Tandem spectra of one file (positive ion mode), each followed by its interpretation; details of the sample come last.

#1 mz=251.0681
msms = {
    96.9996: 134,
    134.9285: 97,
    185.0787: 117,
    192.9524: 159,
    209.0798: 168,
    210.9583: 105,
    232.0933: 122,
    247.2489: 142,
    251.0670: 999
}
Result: Tentative composition C14H12NaO3+. Another ion of the same compound would help confirm this. Eluted at 338 s.

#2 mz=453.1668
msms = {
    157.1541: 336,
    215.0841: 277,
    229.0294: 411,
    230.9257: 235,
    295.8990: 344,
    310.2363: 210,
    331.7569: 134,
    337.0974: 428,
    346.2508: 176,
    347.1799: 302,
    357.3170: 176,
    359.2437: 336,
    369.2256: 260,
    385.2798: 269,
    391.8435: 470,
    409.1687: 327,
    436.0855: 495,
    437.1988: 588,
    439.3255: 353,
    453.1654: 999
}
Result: Tentative composition C24H30KO6+. Another ion of the same compound would help confirm this. Some main peaks are unassigned, so the spectrum may be mixed. Eluted at 324 s.

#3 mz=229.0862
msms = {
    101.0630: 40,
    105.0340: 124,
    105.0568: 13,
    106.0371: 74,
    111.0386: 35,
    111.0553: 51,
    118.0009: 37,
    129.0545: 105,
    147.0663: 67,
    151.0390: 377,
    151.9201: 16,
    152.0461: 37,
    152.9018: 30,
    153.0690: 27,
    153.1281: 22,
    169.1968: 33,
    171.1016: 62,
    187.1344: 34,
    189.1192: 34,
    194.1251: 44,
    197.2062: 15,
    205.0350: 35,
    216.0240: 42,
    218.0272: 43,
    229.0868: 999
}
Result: Ion C14H13O3+, likely [M+H]+ of C14H12O3; structure open. Class: Benzene and substituted derivatives. (p = 0.85). Eluted at 335 s.
Fragment ions: 229.0868: C14H13O3+ precursor; 153.0690: C12H9+ (C2H4O3 lost); 151.0390: C8H7O3+ (C6H6 lost); 129.0545: C6H9O3+; 105.0340: C7H5O+
Structure candidates for C14H12O3 [M+H]+, most likely first: oxybenzone, COc1ccc(C(=O)c2ccccc2)c(O)c1: 0.44; (2-hydroxy-5-methoxyphenyl)-phenylmethanone, COc1ccc(O)c(C(=O)c2ccccc2)c1: 0.04; something else: 0.52

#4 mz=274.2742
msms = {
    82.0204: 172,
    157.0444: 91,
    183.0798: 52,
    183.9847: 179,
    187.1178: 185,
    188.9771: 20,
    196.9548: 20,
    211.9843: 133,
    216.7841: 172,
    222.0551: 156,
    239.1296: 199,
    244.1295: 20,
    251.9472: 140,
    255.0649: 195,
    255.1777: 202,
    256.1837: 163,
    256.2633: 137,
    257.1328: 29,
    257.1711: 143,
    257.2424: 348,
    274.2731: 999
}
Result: Tentative composition C16H36NO2+. Some main peaks are unassigned, so the spectrum may be mixed. Eluted at 290 s.

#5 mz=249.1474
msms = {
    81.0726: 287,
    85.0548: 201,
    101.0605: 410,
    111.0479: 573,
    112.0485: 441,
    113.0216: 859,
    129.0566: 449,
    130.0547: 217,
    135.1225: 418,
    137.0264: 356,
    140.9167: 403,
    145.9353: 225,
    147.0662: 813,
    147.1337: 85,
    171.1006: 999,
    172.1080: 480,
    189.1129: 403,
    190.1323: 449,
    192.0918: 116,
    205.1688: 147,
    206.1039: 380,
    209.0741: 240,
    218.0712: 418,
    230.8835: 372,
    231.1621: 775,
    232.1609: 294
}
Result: Mass differences fit C6H6 to 171.1006. Fragments with one fitting formula: 101.0605 C5H9O2+. Eluted at 332 s.

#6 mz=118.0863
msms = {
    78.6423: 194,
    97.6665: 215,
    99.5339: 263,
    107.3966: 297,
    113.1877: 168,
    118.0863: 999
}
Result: Ion formula C5H12NO2+; adduct and structure open. A better scan would help confirm this. Some main peaks are unassigned, so the spectrum may be mixed. Eluted at 298 s.

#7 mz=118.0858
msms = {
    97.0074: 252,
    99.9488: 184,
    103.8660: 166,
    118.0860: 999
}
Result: Ion formula C5H12NO2+; adduct and structure open. A better scan would help confirm this. Eluted at 287 s.

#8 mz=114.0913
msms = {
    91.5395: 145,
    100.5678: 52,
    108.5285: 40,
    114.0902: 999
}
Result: Ion formula C6H12NO+; adduct and structure open. A better scan would help confirm this. Eluted at 321 s.

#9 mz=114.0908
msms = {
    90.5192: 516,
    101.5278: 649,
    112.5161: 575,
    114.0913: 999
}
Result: Tentative composition C6H12NO+. A better scan would help confirm this. Some main peaks are unassigned, so the spectrum may be mixed. Eluted at 332 s.

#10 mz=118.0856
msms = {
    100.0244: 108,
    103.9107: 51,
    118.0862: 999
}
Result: Tentative composition C5H12NO2+. A better scan would help confirm this. Eluted at 309 s.

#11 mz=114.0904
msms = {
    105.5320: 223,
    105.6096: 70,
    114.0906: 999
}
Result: Ion formula C6H12NO+; adduct and structure open. A better scan would help confirm this. Eluted at 320 s.

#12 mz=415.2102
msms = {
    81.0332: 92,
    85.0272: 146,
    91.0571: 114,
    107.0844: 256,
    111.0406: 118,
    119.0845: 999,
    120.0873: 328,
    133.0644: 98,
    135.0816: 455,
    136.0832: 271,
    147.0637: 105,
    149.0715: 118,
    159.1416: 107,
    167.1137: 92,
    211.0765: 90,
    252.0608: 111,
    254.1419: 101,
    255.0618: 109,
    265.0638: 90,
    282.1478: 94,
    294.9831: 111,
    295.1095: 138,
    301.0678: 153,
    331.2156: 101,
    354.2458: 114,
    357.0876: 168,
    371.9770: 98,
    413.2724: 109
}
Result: Ion C22H32NaO6+, likely [M+Na]+ of C22H32O6; structure open. (p = 0.83). Eluted at 323 s.
Fragment ions: 301.0678: C14H14NaO6+; 255.0618: C13H12NaO4+; 211.0765: C14H11O2+; 147.0637: C6H11O4+; 135.0816: C9H11O+; 133.0644: C9H9O+; 119.0845: C9H11+; 111.0406: C4H8NaO2+; 81.0332: C5H5O+
Structure candidates for C22H32O6 [M+Na]+, most likely first: CC(=O)OCC(=CC(=O)O)CCC1C(C=O)=CC(O)C2C(C)(C)CCCC12C: 0.43; something else: 0.57

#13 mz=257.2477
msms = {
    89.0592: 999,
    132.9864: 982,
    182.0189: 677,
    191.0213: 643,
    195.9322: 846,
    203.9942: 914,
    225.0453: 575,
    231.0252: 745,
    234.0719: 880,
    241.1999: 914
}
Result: Tentative composition C16H33O2+. Some main peaks are unassigned, so the spectrum may be mixed. Eluted at 319 s.

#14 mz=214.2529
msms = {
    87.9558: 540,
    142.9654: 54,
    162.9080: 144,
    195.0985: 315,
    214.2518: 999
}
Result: Tentative composition C14H32N+. Eluted at 334 s.

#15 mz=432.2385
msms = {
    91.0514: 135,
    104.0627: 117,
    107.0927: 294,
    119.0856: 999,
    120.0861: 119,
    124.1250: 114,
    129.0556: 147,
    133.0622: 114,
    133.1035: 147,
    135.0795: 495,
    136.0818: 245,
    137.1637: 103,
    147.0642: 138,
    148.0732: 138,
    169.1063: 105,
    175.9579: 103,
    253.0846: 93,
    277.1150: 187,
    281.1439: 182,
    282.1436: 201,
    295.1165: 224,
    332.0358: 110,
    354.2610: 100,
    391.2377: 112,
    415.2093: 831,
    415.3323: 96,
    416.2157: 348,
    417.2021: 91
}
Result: Ion formula C24H34NO6+; adduct and structure open. A better scan would help confirm this. (p = 0.94). Eluted at 324 s.
Fragment ions: 415.2093: C24H31O6+ (NH3 lost); 295.1165: C15H19O6+; 147.0642: C6H11O4+; 135.0795: C9H11O+; 129.0556: C6H9O3+; 119.0856: C9H11+

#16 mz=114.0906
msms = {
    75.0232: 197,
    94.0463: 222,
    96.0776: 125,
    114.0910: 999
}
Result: Tentative composition C6H12NO+. A better scan would help confirm this. Eluted at 275 s.

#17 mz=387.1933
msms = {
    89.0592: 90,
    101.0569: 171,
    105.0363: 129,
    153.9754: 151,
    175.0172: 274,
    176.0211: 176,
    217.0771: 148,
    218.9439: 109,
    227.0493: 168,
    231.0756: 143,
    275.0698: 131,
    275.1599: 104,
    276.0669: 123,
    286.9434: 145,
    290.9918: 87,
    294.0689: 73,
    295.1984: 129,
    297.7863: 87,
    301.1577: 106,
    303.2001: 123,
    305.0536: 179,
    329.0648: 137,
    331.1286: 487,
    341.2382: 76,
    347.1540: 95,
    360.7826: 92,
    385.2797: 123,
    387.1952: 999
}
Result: Mass differences fit C4H8 to 331.1286. Fragments with one fitting formula: 89.0592 C4H9O2+. Eluted at 318 s.

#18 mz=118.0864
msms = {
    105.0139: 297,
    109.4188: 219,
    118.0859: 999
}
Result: Tentative composition C5H12NO2+. A better scan would help confirm this. Eluted at 331 s.

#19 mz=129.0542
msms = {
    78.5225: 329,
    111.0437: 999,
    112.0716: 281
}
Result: Ion C6H9O3+, likely [M+H]+ of C6H8O3; structure open. A better scan would help confirm this. (p = 0.82). Eluted at 330 s.
Fragment ions: 111.0437: C6H7O2+ (H2O lost)

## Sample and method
Study organism: Homo sapiens
Acquired on: maXis
Material: personal beauty product
Method: UPLC-Q-TOF maXis positive mode
Dataset: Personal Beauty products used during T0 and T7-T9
